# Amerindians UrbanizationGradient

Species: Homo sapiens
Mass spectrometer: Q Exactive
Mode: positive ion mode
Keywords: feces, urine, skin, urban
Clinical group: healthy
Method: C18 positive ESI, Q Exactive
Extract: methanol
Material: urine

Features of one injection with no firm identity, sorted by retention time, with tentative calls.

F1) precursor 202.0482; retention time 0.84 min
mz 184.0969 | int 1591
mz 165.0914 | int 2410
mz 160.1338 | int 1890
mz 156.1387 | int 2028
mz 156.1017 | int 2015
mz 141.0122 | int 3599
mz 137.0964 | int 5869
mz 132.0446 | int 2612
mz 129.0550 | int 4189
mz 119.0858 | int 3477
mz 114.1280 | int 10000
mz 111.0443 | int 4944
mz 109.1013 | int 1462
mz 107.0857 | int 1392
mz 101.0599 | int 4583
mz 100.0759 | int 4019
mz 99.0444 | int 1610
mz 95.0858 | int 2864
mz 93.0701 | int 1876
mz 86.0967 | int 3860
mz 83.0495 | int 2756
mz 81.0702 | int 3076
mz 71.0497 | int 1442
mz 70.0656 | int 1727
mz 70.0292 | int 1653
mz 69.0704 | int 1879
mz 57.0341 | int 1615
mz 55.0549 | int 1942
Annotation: By mass alone: 129.0550 C6H9O3+, 111.0443 C6H7O2+, 99.0444 C5H7O2+, 93.0701 C7H9+, 83.0495 C5H7O+, 70.0292 C3H4NO+, 57.0341 C3H5O+, 55.0549 C4H7+.

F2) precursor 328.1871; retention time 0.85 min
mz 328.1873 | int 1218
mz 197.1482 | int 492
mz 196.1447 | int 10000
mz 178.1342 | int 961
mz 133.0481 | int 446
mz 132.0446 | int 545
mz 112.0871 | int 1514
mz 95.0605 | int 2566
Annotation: Mass differences fit C5H8O4 to 196.1447. Likely formula C15H25N3O5 ([M+H]+, ion C15H26N3O5+).

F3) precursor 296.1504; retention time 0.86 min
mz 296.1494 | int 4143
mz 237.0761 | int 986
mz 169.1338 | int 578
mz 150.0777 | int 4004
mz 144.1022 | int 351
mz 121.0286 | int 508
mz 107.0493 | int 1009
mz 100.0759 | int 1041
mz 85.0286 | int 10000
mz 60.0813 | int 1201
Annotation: Likely formula C15H21NO5 ([M+H]+, ion C15H22NO5+).
Chance of each structure for C15H21NO5 [M+H]+: 4-hydroxyphenylacetoylcarnitine, C[N+](C)(C)CC(CC(=O)[O-])OC(=O)Cc1ccc(O)cc1: 0.26; none of these: 0.74

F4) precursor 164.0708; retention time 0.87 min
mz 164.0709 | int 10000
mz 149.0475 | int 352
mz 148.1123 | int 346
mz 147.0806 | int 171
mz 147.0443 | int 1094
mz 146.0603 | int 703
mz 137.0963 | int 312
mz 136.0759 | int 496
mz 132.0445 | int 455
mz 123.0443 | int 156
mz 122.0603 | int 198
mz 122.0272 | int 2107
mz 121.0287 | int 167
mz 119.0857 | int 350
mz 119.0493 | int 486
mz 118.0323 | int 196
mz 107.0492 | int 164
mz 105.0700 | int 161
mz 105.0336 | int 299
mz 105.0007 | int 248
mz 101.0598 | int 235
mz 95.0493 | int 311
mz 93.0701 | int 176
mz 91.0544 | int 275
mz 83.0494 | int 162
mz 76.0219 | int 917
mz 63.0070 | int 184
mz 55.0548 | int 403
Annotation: Mass differences fit NH3 to 147.0443, H2O to 146.0603, CO to 136.0759, CH3NO to 119.0493. The ion is C9H10NO2+.

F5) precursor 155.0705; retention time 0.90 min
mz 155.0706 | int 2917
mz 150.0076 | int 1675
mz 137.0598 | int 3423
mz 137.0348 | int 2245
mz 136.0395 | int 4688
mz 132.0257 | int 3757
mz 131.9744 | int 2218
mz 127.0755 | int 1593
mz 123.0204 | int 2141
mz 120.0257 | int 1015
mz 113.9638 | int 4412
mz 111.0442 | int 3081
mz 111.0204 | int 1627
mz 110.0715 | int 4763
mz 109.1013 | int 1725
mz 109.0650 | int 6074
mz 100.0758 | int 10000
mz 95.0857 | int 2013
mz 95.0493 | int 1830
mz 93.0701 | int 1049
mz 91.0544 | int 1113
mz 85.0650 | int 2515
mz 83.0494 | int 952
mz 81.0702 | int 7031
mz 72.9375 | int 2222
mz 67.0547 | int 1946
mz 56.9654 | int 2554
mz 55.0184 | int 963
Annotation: Mass differences fit H2O to 137.0598, CH2O2 to 109.0650, C2H4O2 to 95.0493, C2H2O3 to 81.0702. The ion is C8H11O3+. Possibly formed in the source. Some main peaks are unassigned, so the spectrum may be mixed.

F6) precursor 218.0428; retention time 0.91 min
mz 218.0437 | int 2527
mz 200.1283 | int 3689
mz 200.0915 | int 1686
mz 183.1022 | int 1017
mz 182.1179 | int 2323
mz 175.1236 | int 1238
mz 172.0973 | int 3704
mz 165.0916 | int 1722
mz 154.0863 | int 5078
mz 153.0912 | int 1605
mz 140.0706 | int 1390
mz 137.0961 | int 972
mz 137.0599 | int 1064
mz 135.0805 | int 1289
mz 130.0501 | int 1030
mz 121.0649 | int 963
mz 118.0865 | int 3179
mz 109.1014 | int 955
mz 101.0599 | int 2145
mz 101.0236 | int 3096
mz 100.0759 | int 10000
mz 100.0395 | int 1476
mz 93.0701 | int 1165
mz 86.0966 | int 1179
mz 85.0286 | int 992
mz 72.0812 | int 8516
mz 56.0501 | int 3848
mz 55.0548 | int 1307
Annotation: Best ion formula, uncertain: C9H9NNaO4+. This ion alone may not settle the call. Some main peaks are unassigned, so the spectrum may be mixed.

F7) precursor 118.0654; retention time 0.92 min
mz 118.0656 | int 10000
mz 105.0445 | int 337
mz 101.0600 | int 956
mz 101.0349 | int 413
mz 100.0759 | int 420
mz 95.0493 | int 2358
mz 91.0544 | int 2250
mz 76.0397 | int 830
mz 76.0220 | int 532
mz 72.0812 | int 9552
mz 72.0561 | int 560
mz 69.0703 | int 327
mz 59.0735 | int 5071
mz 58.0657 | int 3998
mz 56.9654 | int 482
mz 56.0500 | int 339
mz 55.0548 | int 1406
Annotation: Mass differences fit HCN to 91.0544. Best ion formula, uncertain: C8H8N+.

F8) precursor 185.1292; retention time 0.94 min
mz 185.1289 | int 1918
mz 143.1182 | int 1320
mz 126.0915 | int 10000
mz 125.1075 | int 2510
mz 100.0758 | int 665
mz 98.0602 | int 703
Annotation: Mass differences fit C2H2O to 143.1182, C2H4O2 to 125.1075. Fragment formulas: 126.0915 C7H12NO+, 125.1075 C7H13N2+. Likely formula C9H16N2O2 ([M+H]+, ion C9H17N2O2+).
Chance of each structure for C9H16N2O2 [M+H]+: N-[3-(2-oxopyrrolidin-1-yl)propyl]acetamide, CC(=O)NCCCN1CCCC1=O: 0.26; none of these: 0.74
